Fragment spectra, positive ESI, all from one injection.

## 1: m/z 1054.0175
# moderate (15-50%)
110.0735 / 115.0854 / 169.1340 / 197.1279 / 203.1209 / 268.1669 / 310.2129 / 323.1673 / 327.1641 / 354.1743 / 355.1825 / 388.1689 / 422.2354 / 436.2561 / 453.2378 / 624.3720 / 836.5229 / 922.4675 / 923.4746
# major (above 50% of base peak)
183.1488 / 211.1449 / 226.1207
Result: Low-mass fragments fit 169.1340 C9H17N2O+. Formula: undetermined. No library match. RT 315 s.

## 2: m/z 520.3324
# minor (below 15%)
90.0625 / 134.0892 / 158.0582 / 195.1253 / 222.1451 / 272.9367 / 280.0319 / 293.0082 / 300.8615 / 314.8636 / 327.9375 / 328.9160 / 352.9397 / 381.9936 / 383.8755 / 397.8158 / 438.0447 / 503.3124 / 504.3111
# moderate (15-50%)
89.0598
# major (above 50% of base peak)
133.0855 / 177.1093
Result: Likely undecaethylene glycol, OCCOCCOCCOCCOCCOCCOCCOCCOCCOCCOCCO (C22H46O12, [M+NH4]+). Likely class: Organooxygen compounds. RT 192 s.
Structure candidates for C22H46O12 [M+NH4]+, most likely first: undecaethylene glycol, OCCOCCOCCOCCOCCOCCOCCOCCOCCOCCOCCO 0.83 | CCOC(O)COCCOCCOCCOCCOCCOCCOCCOCCOCCO 0.07 | not listed 0.10
Annotated peaks: 89.0598: C4H9O2+ (piece *CCOCCO) | 133.0855: C6H13O3+ (piece *CCOCCOCCO) | 195.1253: C11H17NO2+•

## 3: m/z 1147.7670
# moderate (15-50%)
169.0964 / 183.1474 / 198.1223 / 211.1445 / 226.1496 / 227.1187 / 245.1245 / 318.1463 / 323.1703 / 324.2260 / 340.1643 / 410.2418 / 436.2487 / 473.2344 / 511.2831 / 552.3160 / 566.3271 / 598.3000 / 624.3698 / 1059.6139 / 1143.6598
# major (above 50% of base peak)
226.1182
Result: Formula: undetermined. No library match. RT 305 s.

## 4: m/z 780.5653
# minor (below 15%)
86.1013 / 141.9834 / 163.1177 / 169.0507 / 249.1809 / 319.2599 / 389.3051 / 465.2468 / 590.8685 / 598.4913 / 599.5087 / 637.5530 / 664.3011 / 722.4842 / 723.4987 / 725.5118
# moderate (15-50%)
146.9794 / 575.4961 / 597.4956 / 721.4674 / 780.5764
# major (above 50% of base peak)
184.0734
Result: Ion formula probably C43H84KNO6P+. Another ion of the same compound would help confirm this. RT 509 s.
Annotated peaks: 389.3051: C25H41O3+

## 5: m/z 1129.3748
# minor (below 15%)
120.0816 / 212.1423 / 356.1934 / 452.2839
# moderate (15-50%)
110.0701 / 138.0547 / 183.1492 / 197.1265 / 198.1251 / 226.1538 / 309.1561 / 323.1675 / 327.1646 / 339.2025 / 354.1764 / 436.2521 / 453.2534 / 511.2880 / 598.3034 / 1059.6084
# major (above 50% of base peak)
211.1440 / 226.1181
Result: Low-mass fragments fit 120.0816 C8H10N+. Formula: undetermined. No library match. RT 300 s.

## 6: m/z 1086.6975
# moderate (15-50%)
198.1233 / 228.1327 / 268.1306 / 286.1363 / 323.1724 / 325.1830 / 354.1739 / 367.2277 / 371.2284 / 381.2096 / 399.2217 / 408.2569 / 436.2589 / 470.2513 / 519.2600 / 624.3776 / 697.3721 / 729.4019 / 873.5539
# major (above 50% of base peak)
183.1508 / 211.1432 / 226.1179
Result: Formula: undetermined. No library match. RT 319 s.

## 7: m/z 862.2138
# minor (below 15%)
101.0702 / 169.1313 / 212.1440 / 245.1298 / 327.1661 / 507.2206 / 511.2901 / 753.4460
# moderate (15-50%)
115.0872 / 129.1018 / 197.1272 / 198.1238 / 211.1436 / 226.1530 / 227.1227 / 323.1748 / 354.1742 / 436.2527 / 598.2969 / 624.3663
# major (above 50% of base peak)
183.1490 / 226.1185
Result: Low-mass fragments fit 115.0872 C5H11N2O+, 101.0702 C4H9N2O+. Formula: undetermined. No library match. RT 300 s.

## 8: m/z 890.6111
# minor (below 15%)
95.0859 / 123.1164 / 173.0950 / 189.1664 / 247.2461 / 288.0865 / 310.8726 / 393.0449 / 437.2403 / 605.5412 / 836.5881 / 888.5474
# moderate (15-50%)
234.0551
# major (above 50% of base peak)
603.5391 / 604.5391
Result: Low-mass fragments fit 123.1164 C9H15+, 95.0859 C7H11+. Formula: undetermined. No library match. RT 572 s.

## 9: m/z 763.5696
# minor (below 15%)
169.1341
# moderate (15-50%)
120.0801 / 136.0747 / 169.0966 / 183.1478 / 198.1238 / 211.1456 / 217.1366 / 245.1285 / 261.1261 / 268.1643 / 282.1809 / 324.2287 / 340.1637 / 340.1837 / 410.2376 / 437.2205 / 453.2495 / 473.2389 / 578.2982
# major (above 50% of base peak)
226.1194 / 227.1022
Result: Low-mass fragments fit 169.1341 C9H17N2O+, 120.0801 C8H10N+. Commonly read as 120.0801 (phenylalanine immonium), though other structures fit. Formula: undetermined. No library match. RT 283 s.

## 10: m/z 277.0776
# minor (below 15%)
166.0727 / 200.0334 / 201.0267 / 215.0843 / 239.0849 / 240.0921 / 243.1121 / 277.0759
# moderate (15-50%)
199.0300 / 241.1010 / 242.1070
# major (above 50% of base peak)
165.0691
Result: [M+H-H2O]+ of C19H15ClO; best candidate, uncertain: (2-Chlorophenyl)diphenylmethanol, OC(c1ccccc1)(c1ccccc1)c1ccccc1Cl. RT 293 s.
Structure candidates for C19H15ClO [M+H-H2O]+, most likely first: (2-Chlorophenyl)diphenylmethanol, OC(c1ccccc1)(c1ccccc1)c1ccccc1Cl 0.67 | (4-chlorophenyl)-diphenylmethanol, OC(c1ccccc1)(c1ccccc1)c1ccc(Cl)cc1 0.03 | not listed 0.30
Annotated peaks: 165.0691: C13H9+ loss of C6H5Cl | 199.0300: C13H8Cl+ loss of C6H6 | 241.1010: C19H13+ loss of HCl | 277.0759: C19H14Cl+ precursor

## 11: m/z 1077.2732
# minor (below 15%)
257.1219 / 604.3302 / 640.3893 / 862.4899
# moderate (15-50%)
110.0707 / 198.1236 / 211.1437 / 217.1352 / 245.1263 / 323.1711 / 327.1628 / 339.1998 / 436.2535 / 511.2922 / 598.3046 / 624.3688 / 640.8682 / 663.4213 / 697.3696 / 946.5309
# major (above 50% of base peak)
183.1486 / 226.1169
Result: Low-mass fragments fit 110.0707 C5H8N3+. Commonly read as 110.0707 (histidine immonium), though other structures fit. Formula: undetermined. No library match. RT 309 s.

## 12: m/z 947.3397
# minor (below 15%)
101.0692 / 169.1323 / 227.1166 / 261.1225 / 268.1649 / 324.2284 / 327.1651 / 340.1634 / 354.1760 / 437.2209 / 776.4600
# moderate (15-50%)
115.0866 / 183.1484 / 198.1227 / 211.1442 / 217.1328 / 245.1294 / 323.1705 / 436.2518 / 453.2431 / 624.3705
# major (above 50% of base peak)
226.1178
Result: Low-mass fragments fit 115.0866 C5H11N2O+. Formula: undetermined. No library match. RT 302 s.

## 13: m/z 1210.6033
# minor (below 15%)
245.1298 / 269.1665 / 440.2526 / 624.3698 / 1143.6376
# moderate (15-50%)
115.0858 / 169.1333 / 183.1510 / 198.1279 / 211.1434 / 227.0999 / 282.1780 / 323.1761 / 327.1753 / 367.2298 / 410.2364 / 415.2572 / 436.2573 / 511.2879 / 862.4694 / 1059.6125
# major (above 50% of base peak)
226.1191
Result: Low-mass fragments fit 115.0858 C5H11N2O+. Formula: undetermined. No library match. RT 308 s.

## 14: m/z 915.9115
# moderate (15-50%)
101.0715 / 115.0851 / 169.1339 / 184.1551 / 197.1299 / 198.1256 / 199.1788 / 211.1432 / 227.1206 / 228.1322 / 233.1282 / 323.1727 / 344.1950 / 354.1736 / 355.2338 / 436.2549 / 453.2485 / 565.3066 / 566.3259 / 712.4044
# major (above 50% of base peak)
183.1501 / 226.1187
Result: Low-mass fragments fit 169.1339 C9H17N2O+, 101.0715 C4H9N2O+. Formula: undetermined. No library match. RT 289 s.

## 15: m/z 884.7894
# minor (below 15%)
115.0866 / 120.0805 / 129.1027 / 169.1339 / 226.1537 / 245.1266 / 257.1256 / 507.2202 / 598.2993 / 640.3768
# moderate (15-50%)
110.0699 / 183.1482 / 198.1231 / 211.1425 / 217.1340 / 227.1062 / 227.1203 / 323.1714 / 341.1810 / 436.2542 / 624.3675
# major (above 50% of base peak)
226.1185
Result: Low-mass fragments fit 169.1339 C9H17N2O+, 129.1027 C6H13N2O+, 120.0805 C8H10N+, 115.0866 C5H11N2O+. Formula: undetermined. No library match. RT 304 s.

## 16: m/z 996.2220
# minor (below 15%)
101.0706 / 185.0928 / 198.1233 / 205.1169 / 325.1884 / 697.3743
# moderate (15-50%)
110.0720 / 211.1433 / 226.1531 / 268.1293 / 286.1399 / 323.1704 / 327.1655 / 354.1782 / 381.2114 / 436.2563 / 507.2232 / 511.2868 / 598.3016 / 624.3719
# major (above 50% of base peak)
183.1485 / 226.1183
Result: Low-mass fragments fit 101.0706 C4H9N2O+. Formula: undetermined. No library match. RT 311 s.

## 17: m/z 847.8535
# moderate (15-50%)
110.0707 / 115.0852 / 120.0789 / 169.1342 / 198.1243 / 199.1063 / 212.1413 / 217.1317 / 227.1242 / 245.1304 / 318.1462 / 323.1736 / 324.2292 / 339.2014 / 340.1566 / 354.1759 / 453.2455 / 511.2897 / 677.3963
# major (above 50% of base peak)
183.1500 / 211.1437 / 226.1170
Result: Low-mass fragments fit 169.1342 C9H17N2O+, 110.0707 C5H8N3+. Commonly read as 110.0707 (histidine immonium), though other structures fit. Formula: undetermined. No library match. RT 305 s.

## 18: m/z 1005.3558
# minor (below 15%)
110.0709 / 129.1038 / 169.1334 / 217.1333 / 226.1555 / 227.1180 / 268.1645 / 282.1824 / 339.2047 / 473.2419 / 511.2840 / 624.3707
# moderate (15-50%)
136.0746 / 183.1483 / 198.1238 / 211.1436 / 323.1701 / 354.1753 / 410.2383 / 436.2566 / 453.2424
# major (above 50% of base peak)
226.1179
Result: Low-mass fragments fit 110.0709 C5H8N3+. Formula: undetermined. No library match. RT 301 s.

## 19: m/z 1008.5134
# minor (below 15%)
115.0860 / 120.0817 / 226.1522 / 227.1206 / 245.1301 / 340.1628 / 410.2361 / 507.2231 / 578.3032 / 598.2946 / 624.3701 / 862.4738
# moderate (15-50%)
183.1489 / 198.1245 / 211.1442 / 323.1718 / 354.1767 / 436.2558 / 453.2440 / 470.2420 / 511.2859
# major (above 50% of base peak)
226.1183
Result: Low-mass fragments fit 115.0860 C5H11N2O+. Formula: undetermined. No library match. RT 300 s.

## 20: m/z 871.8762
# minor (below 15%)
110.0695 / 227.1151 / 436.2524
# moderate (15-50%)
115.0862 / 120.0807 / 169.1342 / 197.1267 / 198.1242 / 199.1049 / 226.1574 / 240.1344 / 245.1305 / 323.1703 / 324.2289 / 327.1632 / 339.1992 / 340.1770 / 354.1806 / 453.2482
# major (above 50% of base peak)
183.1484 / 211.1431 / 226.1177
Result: Low-mass fragments fit 169.1342 C9H17N2O+, 120.0807 C8H10N+, 115.0862 C5H11N2O+. Commonly read as 120.0807 (phenylalanine immonium), though other structures fit. Formula: undetermined. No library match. RT 308 s.

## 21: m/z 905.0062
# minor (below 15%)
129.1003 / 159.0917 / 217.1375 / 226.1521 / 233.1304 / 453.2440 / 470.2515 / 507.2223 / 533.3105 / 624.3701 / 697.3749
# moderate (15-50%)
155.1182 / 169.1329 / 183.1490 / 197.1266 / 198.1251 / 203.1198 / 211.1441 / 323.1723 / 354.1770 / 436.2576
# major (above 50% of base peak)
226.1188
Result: Low-mass fragments fit 159.0917 C10H11N2+, 155.1182 C8H15N2O+. Formula: undetermined. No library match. RT 310 s.

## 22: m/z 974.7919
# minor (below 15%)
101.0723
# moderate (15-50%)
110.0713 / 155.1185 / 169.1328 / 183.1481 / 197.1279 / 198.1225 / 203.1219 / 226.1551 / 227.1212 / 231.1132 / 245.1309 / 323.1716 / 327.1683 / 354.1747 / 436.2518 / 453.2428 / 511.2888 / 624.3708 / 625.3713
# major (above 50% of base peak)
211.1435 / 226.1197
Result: Low-mass fragments fit 155.1185 C8H15N2O+. Formula: undetermined. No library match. RT 312 s.

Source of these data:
Sample origin: Homo sapiens
Acquired on: maXis
This injection: method: positive ESI, C18 RP-UPLC, maXis Impact, 5 uL injection; clinical group: healthy; extract: methanol-water (4:1); material: breast milk
